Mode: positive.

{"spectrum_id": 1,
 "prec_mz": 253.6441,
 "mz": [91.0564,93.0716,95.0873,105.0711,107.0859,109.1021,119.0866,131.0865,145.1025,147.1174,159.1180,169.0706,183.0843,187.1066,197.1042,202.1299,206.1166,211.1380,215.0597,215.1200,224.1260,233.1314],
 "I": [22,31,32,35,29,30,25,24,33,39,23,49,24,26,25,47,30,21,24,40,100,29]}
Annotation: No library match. Formula: undetermined. RT 5.6 min.

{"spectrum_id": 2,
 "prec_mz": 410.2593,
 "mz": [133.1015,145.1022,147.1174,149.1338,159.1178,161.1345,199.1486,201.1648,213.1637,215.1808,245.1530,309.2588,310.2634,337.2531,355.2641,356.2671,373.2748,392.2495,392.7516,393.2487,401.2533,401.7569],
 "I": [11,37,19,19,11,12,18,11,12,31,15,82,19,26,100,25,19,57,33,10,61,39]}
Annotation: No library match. Formula: undetermined. Precursor loses H2O to 392.2495. Small ions: 161.1345 C12H17+, 159.1178 C12H15+, 149.1338 C11H17+, 147.1174 C11H15+, 145.1022 C11H13+, 133.1015 C10H13+. RT 5.6 min.

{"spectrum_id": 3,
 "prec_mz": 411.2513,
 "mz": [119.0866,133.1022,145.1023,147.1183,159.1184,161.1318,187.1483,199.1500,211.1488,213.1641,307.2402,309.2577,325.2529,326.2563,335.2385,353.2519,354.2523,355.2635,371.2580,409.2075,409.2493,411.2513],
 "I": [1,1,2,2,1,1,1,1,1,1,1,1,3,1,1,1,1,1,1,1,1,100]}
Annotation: [M+Na]+ of C24H36O4; a weak lead is 3,12-Diketocholanic acid, CC(CCC(=O)O)C1CCC2C3CCC4CC(=O)CCC4(C)C3CC(=O)C12C or something close to it. Class: Steroids and steroid derivatives. RT 5.7 min.
Fragment ions: 354.2523 = C22H35NaO2+• | 353.2519 = C24H33O2+ loss of H3NaO2 | 325.2529 = C21H34NaO+ loss of C3H2O3 | 211.1488 = C16H19+ | 199.1500 = C15H19+ | 187.1483 = C14H19+ | 159.1184 = C12H15+ | 147.1183 = C11H15+ | 145.1023 = C11H13+ | 133.1022 = C10H13+ | 119.0866 = C9H11+
Ranked candidates for C24H36O4 [M+Na]+: 3,12-Diketocholanic acid, CC(CCC(=O)O)C1CCC2C3CCC4CC(=O)CCC4(C)C3CC(=O)C12C, p=0.41 | 3,7-Diketocholanic acid, CC(CCC(=O)O)C1CCC2C3C(=O)CC4CC(=O)CCC4(C)C3CCC12C, p=0.05 | none of these, p=0.54

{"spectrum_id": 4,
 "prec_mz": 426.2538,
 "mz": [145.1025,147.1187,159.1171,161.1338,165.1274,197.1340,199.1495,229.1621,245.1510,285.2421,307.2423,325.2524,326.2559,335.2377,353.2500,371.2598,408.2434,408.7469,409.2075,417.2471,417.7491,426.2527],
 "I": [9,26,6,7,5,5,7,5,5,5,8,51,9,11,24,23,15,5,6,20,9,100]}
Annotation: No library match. Formula: undetermined. Precursor loses H2O to 408.2434. Small ions: 161.1338 C12H17+, 147.1187 C11H15+, 145.1025 C11H13+. RT 5.7 min.

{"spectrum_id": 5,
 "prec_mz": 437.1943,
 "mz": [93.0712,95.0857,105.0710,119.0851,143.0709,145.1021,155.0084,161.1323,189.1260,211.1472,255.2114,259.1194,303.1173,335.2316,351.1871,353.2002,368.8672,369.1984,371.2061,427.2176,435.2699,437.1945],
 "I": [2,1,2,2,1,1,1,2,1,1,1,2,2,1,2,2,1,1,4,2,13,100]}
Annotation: Best ion formula, uncertain: C24H30NaO6+. RT 5.8 min.

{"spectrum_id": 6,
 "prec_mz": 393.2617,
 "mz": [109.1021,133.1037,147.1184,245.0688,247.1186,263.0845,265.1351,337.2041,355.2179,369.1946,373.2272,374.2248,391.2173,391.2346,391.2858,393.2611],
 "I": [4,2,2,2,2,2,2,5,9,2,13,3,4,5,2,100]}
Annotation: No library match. Formula: undetermined. Small ions: 147.1184 C11H15+, 109.1021 C8H13+. RT 6.1 min.

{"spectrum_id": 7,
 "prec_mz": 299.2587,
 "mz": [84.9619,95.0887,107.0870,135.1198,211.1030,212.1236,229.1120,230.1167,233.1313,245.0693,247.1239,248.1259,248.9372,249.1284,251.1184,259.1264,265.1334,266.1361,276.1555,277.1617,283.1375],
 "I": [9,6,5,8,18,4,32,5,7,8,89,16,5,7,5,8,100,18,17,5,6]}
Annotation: The ion is C18H35O3+. This scan alone may not settle the call. Some main peaks are unassigned, so the spectrum may be mixed. RT 6.1 min.

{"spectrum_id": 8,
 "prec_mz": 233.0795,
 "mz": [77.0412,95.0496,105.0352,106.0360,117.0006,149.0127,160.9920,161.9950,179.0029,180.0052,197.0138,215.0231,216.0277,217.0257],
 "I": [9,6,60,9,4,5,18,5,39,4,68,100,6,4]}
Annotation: Best ion formula, uncertain: C11H14NaO4+. This spectrum alone may not be enough to confirm it. Some main peaks are unassigned, so the spectrum may be mixed. RT 6.6 min.

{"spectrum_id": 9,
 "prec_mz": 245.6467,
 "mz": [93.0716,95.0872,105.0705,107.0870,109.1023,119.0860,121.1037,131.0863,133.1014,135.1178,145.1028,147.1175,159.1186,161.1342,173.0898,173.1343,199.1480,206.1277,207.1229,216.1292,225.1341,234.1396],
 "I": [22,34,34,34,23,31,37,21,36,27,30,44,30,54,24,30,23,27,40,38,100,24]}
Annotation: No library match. Formula: undetermined. RT 7.0 min.

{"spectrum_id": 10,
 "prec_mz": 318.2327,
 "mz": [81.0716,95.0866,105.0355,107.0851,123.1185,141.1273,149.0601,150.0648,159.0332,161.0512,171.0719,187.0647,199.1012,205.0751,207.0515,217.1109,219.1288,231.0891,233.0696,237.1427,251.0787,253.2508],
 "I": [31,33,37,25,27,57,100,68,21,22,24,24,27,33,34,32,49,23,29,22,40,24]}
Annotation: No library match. Formula: undetermined. Small ions: 123.1185 C9H15+, 95.0866 C7H11+. RT 7.3 min.

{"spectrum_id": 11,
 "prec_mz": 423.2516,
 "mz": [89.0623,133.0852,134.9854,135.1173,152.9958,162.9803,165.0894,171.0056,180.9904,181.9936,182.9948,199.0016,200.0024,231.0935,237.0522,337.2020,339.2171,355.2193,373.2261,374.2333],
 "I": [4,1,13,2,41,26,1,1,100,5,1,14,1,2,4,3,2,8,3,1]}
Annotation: Tentatively dibutyl 2-dibutoxyphosphorylbutanedioate, CCCCOC(=O)CC(C(=O)OCCCC)P(=O)(OCCCC)OCCCC (C20H39O7P, [M+H]+). Class: Organic phosphonic acids and derivatives. RT 7.4 min.
Fragment ions: 199.0016 = C4H8O7P+ | 180.9904 = C4H6O6P+ | 162.9803 = C4H4O5P+ | 152.9958 = C3H6O5P+ | 134.9854 = C3H4O4P+
Ranked candidates for C20H39O7P [M+H]+: dibutyl 2-dibutoxyphosphorylbutanedioate, CCCCOC(=O)CC(C(=O)OCCCC)P(=O)(OCCCC)OCCCC, p=0.63 | none of these, p=0.37

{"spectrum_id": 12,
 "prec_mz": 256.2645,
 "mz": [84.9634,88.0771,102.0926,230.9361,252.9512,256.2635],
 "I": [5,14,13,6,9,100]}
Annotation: Ion C16H34NO+, likely [M+H]+ of C16H33NO; structure open. RT 7.8 min.
Fragment ions: 256.2635 = precursor | 102.0926 = C5H12NO+ | 88.0771 = C4H10NO+
Ranked candidates for C16H33NO [M+H]+: Palmitamide, CCCCCCCCCCCCCCCC(N)=O, p=0.32 | N-tetradecylacetamide, CCCCCCCCCCCCCCNC(C)=O, p=0.11 | N-(12-methyltridecyl)acetamide, CC(=O)NCCCCCCCCCCCC(C)C, p=0.07 | none of these, p=0.50

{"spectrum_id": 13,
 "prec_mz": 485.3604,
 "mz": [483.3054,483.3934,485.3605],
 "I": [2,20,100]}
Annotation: The ion is C29H50NaO4+. Another ion of the same compound would help confirm this. RT 8.2 min.

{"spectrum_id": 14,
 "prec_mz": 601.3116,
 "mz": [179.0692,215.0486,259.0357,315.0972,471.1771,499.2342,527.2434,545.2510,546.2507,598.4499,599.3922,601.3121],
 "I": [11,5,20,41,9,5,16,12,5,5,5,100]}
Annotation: Best ion formula, uncertain: C28H51NaO10P+. RT 8.2 min.
Fragment ions: 601.3121 = precursor | 545.2510 = C24H43NaO10P+ loss of C4H8 | 527.2434 = C24H41NaO9P+ loss of C4H10O | 471.1771 = C20H33NaO9P+ | 259.0357 = C8H13NaO6P+ | 179.0692 = C8H12NaO3+

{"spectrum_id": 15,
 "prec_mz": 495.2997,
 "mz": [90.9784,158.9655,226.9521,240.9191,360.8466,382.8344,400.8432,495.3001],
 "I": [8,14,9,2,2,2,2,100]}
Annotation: The ion is C29H45NaO3P+. Another ion of the same compound would help confirm this. RT 9.3 min.

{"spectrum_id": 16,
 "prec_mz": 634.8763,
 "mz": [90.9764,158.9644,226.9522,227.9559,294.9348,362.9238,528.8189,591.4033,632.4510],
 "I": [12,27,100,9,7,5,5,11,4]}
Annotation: Likely inorganic or metal-containing ion. RT 9.6 min.

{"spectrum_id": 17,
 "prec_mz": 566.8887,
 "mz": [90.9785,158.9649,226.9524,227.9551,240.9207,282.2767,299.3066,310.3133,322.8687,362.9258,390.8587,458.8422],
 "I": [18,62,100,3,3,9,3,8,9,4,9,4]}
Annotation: Likely inorganic or metal-containing ion. RT 9.6 min.

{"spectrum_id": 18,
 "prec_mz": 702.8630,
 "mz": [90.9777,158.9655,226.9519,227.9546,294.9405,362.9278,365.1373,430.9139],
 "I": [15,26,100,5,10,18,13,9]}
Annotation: Likely salt cluster ion: C7H14O21P2Na9+. This scan alone may not settle the call. RT 9.7 min.

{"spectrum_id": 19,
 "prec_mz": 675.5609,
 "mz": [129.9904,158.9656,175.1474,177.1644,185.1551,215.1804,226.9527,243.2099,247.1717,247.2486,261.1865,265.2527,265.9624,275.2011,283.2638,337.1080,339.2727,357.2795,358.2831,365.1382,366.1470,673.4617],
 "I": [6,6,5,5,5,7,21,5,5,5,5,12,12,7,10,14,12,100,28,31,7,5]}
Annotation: Ion C42H75O6+, likely [M+H]+ of C42H74O6; structure open. Class: Steroids and steroid derivatives. This scan alone may not settle the call. RT 9.8 min.
Fragment ions: 357.2795 = C24H37O2+ | 283.2638 = C18H35O2+ | 275.2011 = C18H27O2+ | 265.2527 = C18H33O+ | 261.1865 = C17H25O2+ | 247.1717 = C16H23O2+ | 215.1804 = C16H23+ | 185.1551 = C11H21O2+ | 177.1644 = C13H21+
Ranked candidates for C42H74O6 [M+H]+: CCCCCCC(O)CCCCCCCCCCC(=O)OC1CCC2(C)C(CCC3C2CC(O)C2(C)C(C(C)CCC(=O)O)CCC32)C1 (in silico), p=0.07 | CCCCCCC(O)CCCCCCCCCCC(=O)OC1CCC2(C)C(C1)CC(O)C1C2CCC2(C)C(C(C)CCC(=O)O)CCC12 (in silico), p=0.05 | none of these, p=0.88

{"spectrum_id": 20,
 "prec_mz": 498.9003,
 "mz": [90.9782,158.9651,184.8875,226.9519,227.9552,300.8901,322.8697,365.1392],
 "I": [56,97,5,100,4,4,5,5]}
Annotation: Likely salt cluster ion: C7H3O10F6Na6+. RT 9.9 min.

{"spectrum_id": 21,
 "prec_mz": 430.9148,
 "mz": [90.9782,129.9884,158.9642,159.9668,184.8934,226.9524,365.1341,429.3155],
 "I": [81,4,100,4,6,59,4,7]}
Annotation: Likely inorganic or metal-containing ion. RT 10.1 min.

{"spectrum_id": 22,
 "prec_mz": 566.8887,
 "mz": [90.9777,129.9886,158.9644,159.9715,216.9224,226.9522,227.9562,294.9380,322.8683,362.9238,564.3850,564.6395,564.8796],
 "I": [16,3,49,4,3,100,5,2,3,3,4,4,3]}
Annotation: Likely inorganic or metal-containing ion. RT 10.2 min.

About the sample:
Organism or sample type: Homo sapiens
Mass spectrometer: impact
Material: feces
Extract: methanol-water (1:1)
Method: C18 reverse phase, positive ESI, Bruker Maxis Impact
Clinical group: type 1 diabetes
Data set: SEED Grants - - Fecal
